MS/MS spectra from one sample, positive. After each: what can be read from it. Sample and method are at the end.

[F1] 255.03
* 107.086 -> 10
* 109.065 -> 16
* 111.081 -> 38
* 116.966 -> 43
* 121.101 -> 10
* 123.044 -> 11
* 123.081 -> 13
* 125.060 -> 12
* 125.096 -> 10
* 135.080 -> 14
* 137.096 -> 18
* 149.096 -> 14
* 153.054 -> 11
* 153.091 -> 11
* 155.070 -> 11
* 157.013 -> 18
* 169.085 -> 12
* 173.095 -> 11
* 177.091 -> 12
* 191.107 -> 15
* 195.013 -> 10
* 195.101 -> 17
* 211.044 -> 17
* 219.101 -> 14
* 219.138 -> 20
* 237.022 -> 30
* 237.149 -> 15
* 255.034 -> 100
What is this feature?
Unassigned. It comes off at 2.2 min.

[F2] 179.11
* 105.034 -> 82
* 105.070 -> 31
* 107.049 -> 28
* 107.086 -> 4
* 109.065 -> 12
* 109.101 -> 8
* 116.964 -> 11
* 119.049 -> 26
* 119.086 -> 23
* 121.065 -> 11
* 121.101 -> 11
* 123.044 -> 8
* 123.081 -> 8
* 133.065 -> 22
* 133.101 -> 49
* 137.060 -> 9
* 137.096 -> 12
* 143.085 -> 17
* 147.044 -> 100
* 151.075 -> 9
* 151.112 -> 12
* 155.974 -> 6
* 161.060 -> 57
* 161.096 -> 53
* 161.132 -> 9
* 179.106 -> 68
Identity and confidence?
No confident match or formula. It comes off at 2.4 min.

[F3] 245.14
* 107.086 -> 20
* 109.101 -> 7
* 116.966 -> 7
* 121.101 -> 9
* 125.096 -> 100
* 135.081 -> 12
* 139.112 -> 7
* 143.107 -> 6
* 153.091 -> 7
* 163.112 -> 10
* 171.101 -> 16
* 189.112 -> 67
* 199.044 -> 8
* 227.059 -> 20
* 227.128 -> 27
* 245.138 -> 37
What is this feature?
Small ions: 143.107 C8H15O2+, 139.112 C9H15O+, 125.096 C8H13O+, 121.101 C9H13+, 109.101 C8H13+, 107.086 C8H11+. It comes off at 2.3 min.

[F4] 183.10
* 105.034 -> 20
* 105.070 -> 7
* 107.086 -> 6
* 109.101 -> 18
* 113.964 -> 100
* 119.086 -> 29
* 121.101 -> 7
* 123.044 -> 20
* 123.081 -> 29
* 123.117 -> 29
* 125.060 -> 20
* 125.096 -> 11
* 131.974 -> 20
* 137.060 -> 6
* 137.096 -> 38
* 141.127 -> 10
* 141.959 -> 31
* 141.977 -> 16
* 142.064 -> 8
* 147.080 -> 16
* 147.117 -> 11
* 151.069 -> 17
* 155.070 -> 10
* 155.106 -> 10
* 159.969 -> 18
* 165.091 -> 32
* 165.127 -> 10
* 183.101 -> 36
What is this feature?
Small ions: 155.070 C8H11O3+, 137.096 C9H13O+, 125.096 C8H13O+, 125.060 C7H9O2+, 123.117 C9H15+, 123.081 C8H11O+, 123.044 C7H7O2+, 121.101 C9H13+, 119.086 C9H11+, 109.101 C8H13+, 107.086 C8H11+, 105.070 C8H9+. It comes off at 2.2 min.

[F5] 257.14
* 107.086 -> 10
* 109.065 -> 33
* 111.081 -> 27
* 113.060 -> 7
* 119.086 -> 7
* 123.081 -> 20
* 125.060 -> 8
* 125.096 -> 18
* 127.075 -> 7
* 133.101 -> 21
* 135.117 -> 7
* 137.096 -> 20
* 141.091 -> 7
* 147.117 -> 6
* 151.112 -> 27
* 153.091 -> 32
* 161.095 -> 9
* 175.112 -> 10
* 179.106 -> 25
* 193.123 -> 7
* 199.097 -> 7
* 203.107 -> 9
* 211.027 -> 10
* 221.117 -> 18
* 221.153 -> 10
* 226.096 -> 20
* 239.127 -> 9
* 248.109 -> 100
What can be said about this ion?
Small ions: 147.117 C11H15+, 137.096 C9H13O+, 135.117 C10H15+, 133.101 C10H13+, 125.096 C8H13O+, 125.060 C7H9O2+, 123.081 C8H11O+, 119.086 C9H11+, 111.081 C7H11O+, 109.065 C7H9O+, 107.086 C8H11+. It comes off at 2.3 min.

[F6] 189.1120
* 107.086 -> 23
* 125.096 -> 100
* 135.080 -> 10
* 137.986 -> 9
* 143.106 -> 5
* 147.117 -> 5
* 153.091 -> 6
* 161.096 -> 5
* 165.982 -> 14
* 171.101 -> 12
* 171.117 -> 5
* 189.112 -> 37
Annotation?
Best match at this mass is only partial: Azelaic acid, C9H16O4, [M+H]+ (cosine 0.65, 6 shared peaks). Small ions: 125.096 C8H13O+. It comes off at 2.3 min.

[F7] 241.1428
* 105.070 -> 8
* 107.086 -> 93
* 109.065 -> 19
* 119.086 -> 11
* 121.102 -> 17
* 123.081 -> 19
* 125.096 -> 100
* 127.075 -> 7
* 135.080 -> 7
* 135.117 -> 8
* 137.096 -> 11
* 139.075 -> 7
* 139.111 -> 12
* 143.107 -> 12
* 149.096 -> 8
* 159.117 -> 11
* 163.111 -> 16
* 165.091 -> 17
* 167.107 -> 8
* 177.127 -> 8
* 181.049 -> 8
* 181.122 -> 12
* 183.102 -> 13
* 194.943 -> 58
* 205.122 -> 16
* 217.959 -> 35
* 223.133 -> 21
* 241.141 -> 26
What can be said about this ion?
Small ions: 143.107 C8H15O2+, 137.096 C9H13O+, 135.117 C10H15+, 127.075 C7H11O2+, 125.096 C8H13O+, 123.081 C8H11O+, 121.102 C9H13+, 119.086 C9H11+, 109.065 C7H9O+, 107.086 C8H11+, 105.070 C8H9+. It comes off at 2.3 min.

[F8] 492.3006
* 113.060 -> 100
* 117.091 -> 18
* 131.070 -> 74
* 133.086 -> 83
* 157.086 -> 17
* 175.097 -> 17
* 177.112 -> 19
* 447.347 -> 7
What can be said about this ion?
Small ions: 157.086 C8H13O3+, 117.091 C6H13O2+, 113.060 C6H9O2+. It comes off at 2.3 min.

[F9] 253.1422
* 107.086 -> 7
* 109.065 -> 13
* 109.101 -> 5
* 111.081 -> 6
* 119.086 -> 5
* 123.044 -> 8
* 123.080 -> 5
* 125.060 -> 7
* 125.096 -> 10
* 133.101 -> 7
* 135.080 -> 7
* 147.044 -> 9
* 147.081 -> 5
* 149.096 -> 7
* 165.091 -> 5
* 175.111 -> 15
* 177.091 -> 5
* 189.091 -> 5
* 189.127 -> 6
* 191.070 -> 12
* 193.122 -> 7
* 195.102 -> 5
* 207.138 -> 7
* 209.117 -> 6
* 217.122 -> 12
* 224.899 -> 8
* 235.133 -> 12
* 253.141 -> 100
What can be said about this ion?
Small ions: 133.101 C10H13+, 125.096 C8H13O+, 125.060 C7H9O2+, 119.086 C9H11+, 111.081 C7H11O+, 109.101 C8H13+, 109.065 C7H9O+, 107.086 C8H11+. It comes off at 2.3 min.

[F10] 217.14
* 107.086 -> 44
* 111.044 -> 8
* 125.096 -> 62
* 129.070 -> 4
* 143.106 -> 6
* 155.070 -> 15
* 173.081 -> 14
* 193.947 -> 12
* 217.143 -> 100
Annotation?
No annotation. It comes off at 2.3 min.

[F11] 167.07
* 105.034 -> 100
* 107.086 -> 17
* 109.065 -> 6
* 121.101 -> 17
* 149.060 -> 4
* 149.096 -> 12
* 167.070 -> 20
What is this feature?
Small ions: 109.065 C7H9O+, 107.086 C8H11+. It comes off at 2.4 min.

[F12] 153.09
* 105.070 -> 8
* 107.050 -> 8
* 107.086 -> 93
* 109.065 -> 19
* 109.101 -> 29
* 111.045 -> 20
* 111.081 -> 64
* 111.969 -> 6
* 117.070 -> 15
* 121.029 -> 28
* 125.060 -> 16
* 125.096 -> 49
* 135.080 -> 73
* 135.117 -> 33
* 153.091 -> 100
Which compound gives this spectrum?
Small ions: 125.096 C8H13O+, 125.060 C7H9O2+, 111.081 C7H11O+, 111.045 C6H7O2+, 109.101 C8H13+, 109.065 C7H9O+, 107.086 C8H11+, 107.050 C7H7O+, 105.070 C8H9+. It comes off at 2.4 min.

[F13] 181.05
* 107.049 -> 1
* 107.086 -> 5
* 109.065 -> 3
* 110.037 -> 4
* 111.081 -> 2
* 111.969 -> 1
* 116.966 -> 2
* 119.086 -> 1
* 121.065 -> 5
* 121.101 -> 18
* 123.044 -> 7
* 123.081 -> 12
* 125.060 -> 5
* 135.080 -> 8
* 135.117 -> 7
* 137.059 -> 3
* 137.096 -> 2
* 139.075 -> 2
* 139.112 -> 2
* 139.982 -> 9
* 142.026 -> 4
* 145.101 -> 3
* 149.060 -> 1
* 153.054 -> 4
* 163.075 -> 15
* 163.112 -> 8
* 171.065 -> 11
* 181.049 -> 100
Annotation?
Small ions: 125.060 C7H9O2+, 123.044 C7H7O2+, 121.065 C8H9O+, 109.065 C7H9O+, 107.049 C7H7O+. It comes off at 2.4 min.

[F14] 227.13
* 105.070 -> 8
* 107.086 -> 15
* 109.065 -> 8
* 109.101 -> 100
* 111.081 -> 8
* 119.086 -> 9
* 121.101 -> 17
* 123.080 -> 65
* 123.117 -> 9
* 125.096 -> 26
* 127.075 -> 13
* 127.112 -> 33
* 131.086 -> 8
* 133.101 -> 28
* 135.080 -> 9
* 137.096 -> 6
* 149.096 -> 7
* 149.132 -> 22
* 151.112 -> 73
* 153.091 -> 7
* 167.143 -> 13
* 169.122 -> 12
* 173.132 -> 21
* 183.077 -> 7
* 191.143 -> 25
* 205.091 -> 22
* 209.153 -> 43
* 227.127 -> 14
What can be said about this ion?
Small ions: 173.132 C13H17+, 149.132 C11H17+, 133.101 C10H13+, 123.117 C9H15+, 121.101 C9H13+, 119.086 C9H11+, 109.101 C8H13+, 107.086 C8H11+, 105.070 C8H9+. It comes off at 2.3 min.

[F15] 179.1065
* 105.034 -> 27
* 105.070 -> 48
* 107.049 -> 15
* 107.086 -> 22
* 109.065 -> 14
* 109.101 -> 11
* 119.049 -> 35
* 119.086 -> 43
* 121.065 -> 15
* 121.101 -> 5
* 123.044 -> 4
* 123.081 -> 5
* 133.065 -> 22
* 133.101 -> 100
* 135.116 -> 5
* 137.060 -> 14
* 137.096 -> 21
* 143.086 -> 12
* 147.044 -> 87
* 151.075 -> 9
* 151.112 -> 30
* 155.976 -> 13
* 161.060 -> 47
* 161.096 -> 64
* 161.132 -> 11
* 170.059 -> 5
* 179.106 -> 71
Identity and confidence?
Small ions: 151.112 C10H15O+, 133.101 C10H13+, 121.101 C9H13+, 121.065 C8H9O+, 119.086 C9H11+, 109.101 C8H13+, 109.065 C7H9O+, 107.086 C8H11+, 107.049 C7H7O+, 105.070 C8H9+. It comes off at 2.3 min.

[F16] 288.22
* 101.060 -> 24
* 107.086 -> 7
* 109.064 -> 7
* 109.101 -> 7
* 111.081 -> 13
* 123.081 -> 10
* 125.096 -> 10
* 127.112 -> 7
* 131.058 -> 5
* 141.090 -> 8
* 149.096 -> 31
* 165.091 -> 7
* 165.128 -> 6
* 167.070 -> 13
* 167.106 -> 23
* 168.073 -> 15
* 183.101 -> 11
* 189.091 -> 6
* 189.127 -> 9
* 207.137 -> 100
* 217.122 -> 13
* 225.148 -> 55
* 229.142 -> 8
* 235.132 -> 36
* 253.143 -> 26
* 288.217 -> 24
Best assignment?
Small ions: 109.101 C8H13+. It comes off at 2.3 min.

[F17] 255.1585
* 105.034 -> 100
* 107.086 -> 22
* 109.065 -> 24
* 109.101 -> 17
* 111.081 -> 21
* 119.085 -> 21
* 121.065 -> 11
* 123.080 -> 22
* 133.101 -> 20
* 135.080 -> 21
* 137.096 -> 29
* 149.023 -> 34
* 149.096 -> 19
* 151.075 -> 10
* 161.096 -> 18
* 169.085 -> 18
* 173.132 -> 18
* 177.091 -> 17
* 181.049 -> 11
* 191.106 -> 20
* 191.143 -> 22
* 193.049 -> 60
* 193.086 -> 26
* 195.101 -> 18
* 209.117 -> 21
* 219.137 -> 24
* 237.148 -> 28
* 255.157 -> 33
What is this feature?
Small ions: 149.096 C10H13O+, 135.080 C9H11O+, 133.101 C10H13+, 123.080 C8H11O+, 119.085 C9H11+, 111.081 C7H11O+, 109.101 C8H13+, 109.065 C7H9O+, 107.086 C8H11+. It comes off at 2.4 min.

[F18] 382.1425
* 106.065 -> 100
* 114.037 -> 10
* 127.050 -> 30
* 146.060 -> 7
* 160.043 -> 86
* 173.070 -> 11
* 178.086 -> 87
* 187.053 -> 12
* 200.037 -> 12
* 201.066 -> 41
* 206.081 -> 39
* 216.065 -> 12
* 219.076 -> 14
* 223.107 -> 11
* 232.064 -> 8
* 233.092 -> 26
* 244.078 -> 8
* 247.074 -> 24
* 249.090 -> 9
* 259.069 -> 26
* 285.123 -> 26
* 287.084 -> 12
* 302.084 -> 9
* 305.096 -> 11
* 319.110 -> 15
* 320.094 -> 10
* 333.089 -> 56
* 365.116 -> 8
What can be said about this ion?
Small ions: 127.050 C5H7N2O2+, 106.065 C7H8N+. It comes off at 2.3 min.

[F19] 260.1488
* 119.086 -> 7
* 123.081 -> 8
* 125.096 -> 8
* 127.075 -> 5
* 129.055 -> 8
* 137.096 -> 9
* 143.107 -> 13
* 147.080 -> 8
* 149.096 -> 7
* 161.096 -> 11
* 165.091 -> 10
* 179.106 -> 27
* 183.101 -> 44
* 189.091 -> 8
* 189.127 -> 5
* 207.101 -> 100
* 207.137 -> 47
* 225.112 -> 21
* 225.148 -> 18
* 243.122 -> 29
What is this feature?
Small ions: 143.107 C8H15O2+, 137.096 C9H13O+, 129.055 C6H9O3+, 125.096 C8H13O+, 123.081 C8H11O+, 119.086 C9H11+. It comes off at 2.3 min.

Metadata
Organisms in the study include: Homo sapiens, Felis catus
Acquired on: qExactive
Preparation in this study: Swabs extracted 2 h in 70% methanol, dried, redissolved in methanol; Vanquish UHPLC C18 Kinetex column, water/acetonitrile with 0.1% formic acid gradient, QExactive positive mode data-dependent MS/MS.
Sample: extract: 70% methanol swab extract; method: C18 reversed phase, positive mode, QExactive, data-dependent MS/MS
Data set: Fermentation Festival Samples GNPS
Accession: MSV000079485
